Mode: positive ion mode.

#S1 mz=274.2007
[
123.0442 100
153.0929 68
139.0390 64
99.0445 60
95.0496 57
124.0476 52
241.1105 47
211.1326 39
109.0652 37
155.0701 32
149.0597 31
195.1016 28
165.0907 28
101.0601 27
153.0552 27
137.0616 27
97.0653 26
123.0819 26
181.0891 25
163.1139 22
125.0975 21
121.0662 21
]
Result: Tentative composition C14H28NO4+. A better scan would help confirm this. It comes off at 102 s.

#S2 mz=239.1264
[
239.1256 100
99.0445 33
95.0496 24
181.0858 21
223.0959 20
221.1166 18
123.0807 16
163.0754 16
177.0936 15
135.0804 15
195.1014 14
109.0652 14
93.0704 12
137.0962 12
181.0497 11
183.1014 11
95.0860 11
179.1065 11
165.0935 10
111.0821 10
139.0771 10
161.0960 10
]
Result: Precursor loses H2O to 221.1166, C2H4O2 to 179.1065. Fragments with one fitting formula: 137.0962 C9H13O+, 109.0652 C7H9O+, 99.0445 C5H7O2+, 95.0860 C7H11+, 95.0496 C6H7O+, 93.0704 C7H9+. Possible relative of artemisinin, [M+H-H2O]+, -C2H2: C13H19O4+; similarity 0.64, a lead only. It comes off at 100 s.

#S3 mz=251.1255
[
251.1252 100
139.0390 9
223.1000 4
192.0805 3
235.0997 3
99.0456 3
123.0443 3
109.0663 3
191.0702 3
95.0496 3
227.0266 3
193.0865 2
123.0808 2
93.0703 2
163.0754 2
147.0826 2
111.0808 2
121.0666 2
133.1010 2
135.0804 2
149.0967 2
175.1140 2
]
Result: C12H20NaO4+; most likely C12H20O4 as [M+Na]+. No structure assigned. It comes off at 101 s.

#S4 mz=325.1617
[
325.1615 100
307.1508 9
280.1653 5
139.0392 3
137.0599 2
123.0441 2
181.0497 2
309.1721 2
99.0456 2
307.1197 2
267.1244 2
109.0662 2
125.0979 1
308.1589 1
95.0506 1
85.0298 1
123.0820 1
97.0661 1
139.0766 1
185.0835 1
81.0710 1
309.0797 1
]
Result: C15H26NaO6+; most likely C15H26O6 as [M+Na]+. No structure assigned. It comes off at 104 s.
Annotated peaks: m/z 123.0441 C7H7O2+ | m/z 137.0599 C8H9O2+ | m/z 139.0392 C7H7O3+ | m/z 307.1508 C15H24NaO5+ (loss of H2O) | m/z 325.1615 precursor

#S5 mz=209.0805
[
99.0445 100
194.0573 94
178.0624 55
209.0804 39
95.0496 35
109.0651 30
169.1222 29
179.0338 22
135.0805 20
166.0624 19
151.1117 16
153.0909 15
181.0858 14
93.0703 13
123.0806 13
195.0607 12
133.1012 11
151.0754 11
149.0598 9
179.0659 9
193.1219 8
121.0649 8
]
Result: C11H13O4+; most likely C11H12O4 as [M+H]+. No structure assigned. It comes off at 105 s.
Chance of each structure for C11H12O4 [M+H]+: 4,6,7-trimethoxy-1-benzofuran, COc1cc(OC)c2ccoc2c1OC (21%) | 4,5,7-trimethoxy-2-benzofuran, COc1cc(OC)c2cocc2c1OC (4%) | 4,5,6-trimethoxy-1-benzofuran, COc1cc2occc2c(OC)c1OC (4%) | something else (71%)
Annotated peaks: m/z 93.0703 C7H9+ | m/z 95.0496 C6H7O+ | m/z 99.0445 C5H7O2+ | m/z 109.0651 C7H9O+ | m/z 121.0649 C8H9O+ (loss of C3H4O3) | m/z 149.0598 C9H9O2+ (loss of C2H4O2) | m/z 151.0754 C9H11O2+ (loss of C2H2O2) | m/z 166.0624 C9H10O3+• | m/z 178.0624 C10H10O3+• | m/z 179.0338 C9H7O4+ (loss of C2H6) | m/z 181.0858 C10H13O3+ (loss of CO) | m/z 194.0573 C10H10O4+• | m/z 209.0804 precursor

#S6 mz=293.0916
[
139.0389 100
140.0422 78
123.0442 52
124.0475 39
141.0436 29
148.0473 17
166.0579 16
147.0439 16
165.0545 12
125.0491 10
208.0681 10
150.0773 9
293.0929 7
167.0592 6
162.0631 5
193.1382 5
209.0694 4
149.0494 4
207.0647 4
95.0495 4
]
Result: Fragments with one fitting formula: 139.0389 C7H7O3+, 123.0442 C7H7O2+. It comes off at 105 s.

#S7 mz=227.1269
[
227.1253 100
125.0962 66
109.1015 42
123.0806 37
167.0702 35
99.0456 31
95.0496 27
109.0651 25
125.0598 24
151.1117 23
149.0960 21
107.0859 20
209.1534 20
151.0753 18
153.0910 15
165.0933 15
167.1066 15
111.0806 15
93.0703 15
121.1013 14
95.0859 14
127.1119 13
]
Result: Precursor loses C2H4O2 to 167.1066, C5H8O4 to 95.0859. Formula candidates: C12H19O4+ 0.83. If C12H19O4+: peaks explained: 167.1066 C10H15O2+, 167.0702 C9H11O3+, 151.1117 C10H15O+, 151.0753 C9H11O2+, 127.1119 C8H15O+, 125.0598 C7H9O2+, 111.0806 C7H11O+, 109.1015 C8H13+, 109.0651 C7H9O+, 107.0859 C8H11+, 95.0859 C7H11+, 95.0496 C6H7O+, 93.0703 C7H9+. It comes off at 100 s.

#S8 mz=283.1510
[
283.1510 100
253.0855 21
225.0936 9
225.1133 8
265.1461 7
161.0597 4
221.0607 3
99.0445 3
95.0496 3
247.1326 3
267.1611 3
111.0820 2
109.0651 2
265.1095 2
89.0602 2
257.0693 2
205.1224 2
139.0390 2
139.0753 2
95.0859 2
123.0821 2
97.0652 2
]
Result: Tentative composition C13H24NaO5+. A better scan would help confirm this. It comes off at 100 s.

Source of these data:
Organism listed for the study: Bike
Instrument: Q Exactive
Preparation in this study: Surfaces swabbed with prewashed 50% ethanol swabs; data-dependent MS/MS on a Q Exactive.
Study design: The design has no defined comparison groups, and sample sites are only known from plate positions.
Extract: 50% ethanol swab
Material: swab of bike, helmet or lock surface
Setting: bike and helmet surfaces
Dataset: Wide MS Course Human Habitat Group 1
